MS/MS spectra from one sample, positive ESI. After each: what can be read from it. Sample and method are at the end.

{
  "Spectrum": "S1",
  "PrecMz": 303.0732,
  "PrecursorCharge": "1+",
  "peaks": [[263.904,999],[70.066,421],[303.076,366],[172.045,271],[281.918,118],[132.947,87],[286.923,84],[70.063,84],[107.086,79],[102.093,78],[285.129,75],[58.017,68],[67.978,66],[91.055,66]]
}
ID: Tentative composition C13H16KN2O4+. This ion alone may not settle the call. Some main peaks are unassigned, so the spectrum may be mixed. tR 90 s.

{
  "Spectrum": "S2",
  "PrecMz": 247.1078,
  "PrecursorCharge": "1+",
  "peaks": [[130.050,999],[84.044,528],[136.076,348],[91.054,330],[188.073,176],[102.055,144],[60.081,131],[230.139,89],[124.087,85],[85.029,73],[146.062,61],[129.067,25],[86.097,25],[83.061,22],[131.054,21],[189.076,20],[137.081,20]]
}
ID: Likely Phenylacetylglutamine, NC(=O)CCC(NC(=O)Cc1ccccc1)C(=O)O (C13H16N2O4, [M+H-H2O]+). Confidence 0.88. tR 91 s.
Structure candidates, most likely first: Phenylacetylglutamine, NC(=O)CCC(NC(=O)Cc1ccccc1)C(=O)O as [M+H-H2O]+ 0.88; Antineoplaston A10, O=C1CCC(NC(=O)Cc2ccccc2)C(=O)N1 as [M+H]+ 0.07; not listed 0.05
Peak assignments: 60.081: C3H10N+; 84.044: C4H6NO+; 85.029: C4H5O2+; 91.054: C7H7+ benzyl/tropylium; 102.055: C4H8NO2+; 130.050: C5H8NO3+; 136.076: C8H10NO+

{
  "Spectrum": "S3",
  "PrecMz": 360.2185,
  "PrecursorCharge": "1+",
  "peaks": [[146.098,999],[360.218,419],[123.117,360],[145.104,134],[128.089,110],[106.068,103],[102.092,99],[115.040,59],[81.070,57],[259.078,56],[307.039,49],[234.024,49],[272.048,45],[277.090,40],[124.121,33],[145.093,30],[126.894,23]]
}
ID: Low-mass fragments fit 123.117 C9H15+, 115.040 C5H7O3+, 102.092 C5H12NO+, 81.070 C6H9+. tR 92 s.

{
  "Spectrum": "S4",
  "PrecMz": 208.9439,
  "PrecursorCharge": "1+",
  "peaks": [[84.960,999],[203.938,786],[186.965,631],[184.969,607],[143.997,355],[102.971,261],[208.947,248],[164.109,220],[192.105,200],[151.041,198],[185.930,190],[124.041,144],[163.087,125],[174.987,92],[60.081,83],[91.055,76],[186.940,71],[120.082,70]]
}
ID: Reads as inorganic or metal-containing ion. Confidence 0.80. tR 92 s.

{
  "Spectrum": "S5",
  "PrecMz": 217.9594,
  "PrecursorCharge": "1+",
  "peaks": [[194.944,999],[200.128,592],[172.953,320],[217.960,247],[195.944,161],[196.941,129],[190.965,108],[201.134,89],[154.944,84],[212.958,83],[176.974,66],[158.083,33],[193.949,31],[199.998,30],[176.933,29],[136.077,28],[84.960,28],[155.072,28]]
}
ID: Reads as inorganic or metal-containing ion. Confidence 0.80. tR 93 s.

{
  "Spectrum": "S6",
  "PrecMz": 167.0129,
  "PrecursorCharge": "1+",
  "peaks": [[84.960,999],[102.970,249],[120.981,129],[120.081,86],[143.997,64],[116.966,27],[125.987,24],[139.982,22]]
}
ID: Reads as inorganic or metal-containing ion. Confidence 0.80. tR 95 s.

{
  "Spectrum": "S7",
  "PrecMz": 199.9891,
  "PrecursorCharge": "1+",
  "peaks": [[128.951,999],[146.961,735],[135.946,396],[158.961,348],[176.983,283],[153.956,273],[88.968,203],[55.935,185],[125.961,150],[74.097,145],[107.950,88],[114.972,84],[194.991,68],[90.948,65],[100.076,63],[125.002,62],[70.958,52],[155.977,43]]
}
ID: Reads as inorganic or metal-containing ion. Confidence 0.80. tR 96 s.

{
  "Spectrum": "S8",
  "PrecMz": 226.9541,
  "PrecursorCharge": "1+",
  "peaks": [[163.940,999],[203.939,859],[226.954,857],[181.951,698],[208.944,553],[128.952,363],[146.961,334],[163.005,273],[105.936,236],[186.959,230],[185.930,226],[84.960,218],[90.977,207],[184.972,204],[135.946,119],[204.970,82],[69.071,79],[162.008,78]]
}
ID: Reads as inorganic or metal-containing ion. Confidence 0.80. tR 97 s.

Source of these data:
Source: Homo sapiens
Mass spectrometer: Q Exactive
Preparation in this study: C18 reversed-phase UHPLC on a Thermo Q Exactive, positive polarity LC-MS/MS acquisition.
Material: blood plasma
Method: C18 RP-UHPLC, positive mode, Q Exactive
Dataset: ONR HumanStudy
